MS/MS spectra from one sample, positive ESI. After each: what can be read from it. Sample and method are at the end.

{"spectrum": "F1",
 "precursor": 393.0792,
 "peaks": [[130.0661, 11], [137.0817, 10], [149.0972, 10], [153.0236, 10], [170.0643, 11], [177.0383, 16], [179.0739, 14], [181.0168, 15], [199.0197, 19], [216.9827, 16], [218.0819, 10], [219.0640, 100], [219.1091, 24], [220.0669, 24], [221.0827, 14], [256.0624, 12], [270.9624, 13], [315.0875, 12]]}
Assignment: Small ions: 149.0972 C10H13O+, 130.0661 C9H8N+. Eluted at 136 s. CE 15.

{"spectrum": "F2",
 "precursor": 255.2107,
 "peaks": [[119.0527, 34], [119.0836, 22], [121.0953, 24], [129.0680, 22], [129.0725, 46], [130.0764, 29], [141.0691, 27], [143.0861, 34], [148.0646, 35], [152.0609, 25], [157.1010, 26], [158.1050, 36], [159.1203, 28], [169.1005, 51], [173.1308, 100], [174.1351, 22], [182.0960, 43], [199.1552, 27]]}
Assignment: Best ion formula, uncertain: C19H27+. The call may need more than this one scan. Much of the strong signal is not assigned to this ion. Eluted at 368 s. CE 15.

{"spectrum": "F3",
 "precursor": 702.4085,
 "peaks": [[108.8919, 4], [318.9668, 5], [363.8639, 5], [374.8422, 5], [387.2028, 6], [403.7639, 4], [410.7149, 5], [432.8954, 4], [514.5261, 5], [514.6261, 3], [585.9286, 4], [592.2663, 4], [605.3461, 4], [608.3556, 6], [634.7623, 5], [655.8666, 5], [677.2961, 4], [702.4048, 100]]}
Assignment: Likely multiply charged ion. This ion alone may not settle the call. The spectrum may be mixed. Eluted at 501 s. CE 15.

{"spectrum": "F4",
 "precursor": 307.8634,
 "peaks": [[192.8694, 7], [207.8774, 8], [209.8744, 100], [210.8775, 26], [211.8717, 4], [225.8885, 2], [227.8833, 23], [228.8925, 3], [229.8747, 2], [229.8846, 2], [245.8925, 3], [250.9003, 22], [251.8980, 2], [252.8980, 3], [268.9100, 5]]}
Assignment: Likely inorganic or metal-containing ion. The spectrum may be mixed. Eluted at 841 s. CE 15.

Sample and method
MS platform: Waters SYNAPT G2-S
